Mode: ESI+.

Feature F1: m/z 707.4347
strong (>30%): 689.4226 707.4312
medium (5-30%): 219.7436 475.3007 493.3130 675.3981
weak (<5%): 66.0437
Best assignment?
The ion is C37H64NaO11+. This scan alone may not settle the call. It comes off at 721 s.

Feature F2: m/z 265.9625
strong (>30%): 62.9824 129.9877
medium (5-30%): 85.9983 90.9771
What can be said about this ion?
Reads as inorganic or metal-containing ion. Estimated probability 0.80. It comes off at 722 s.

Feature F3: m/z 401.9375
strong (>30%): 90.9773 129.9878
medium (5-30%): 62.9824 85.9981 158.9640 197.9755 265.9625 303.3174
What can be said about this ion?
Reads as inorganic or metal-containing ion. Estimated probability 0.80. It comes off at 719 s.

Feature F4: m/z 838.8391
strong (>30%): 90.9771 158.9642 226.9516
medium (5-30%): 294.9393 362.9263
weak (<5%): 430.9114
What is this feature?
Likely salt cluster ion: C12H8O20F6Na11+. This scan alone may not settle the call. Estimated probability 0.88. It comes off at 723 s.

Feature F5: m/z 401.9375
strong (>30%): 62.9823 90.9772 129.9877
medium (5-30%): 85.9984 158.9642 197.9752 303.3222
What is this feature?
Reads as inorganic or metal-containing ion. Estimated probability 0.80. It comes off at 724 s.

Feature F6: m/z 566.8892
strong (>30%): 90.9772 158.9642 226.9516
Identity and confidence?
Reads as inorganic or metal-containing ion. Estimated probability 0.80. It comes off at 721 s.

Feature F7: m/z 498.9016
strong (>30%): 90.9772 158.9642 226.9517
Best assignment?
Likely salt cluster ion: C7H3O10F6Na6+. Estimated probability 0.96. It comes off at 723 s.

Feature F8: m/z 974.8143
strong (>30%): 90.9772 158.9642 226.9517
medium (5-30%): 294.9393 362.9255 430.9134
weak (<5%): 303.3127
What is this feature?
Likely salt cluster ion: C14H10O24F6Na13+. Estimated probability 0.88. It comes off at 719 s.

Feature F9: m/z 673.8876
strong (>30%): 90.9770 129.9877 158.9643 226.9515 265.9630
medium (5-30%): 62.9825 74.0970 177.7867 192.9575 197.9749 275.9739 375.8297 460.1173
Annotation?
Reads as inorganic or metal-containing ion. Estimated probability 0.80. It comes off at 727 s.

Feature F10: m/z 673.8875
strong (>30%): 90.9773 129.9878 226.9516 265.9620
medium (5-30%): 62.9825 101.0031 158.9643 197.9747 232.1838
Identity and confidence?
Reads as inorganic or metal-containing ion. Estimated probability 0.80. It comes off at 720 s.

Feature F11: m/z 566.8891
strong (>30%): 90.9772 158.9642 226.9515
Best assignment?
Reads as inorganic or metal-containing ion. Estimated probability 0.80. It comes off at 727 s.

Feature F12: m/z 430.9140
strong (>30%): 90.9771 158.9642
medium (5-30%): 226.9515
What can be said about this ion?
Likely salt cluster ion: C6H6O12Na7+. Estimated probability 0.84. It comes off at 721 s.

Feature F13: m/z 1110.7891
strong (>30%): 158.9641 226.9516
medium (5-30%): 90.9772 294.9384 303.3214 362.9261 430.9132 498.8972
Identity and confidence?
Likely salt cluster ion: C16H12O28F6Na15+. Estimated probability 0.89. It comes off at 725 s.

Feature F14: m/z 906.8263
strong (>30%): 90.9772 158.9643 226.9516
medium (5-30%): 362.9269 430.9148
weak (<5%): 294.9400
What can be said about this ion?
Likely salt cluster ion: C13H13O26Na14+. This scan alone may not settle the call. Estimated probability 0.88. It comes off at 718 s.

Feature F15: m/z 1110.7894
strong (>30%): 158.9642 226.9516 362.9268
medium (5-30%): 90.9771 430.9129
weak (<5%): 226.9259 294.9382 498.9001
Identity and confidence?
Likely salt cluster ion: C16H12O28F6Na15+. Estimated probability 0.89. It comes off at 720 s.

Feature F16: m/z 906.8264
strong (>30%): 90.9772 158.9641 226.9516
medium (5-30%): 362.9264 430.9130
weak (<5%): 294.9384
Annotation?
Likely salt cluster ion: C13H13O26Na14+. This scan alone may not settle the call. Estimated probability 0.88. It comes off at 724 s.

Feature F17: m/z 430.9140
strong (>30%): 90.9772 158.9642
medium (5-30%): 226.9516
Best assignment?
Likely salt cluster ion: C6H6O12Na7+. Estimated probability 0.84. It comes off at 726 s.

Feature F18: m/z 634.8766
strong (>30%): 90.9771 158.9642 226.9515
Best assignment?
Reads as inorganic or metal-containing ion. Estimated probability 0.80. It comes off at 722 s.

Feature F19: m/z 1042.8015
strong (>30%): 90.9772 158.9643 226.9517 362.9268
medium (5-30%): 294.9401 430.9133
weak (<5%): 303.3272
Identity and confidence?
Likely salt cluster ion: C15H11O26F6Na14+. Estimated probability 0.90. It comes off at 725 s.

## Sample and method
Acquired on: Q Exactive HF
Preparation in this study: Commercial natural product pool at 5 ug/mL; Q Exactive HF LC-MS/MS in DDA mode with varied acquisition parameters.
Material: commercial natural products pool
Method: DDA, isolation window setting 1
Dose: 5 ug/mL
Project: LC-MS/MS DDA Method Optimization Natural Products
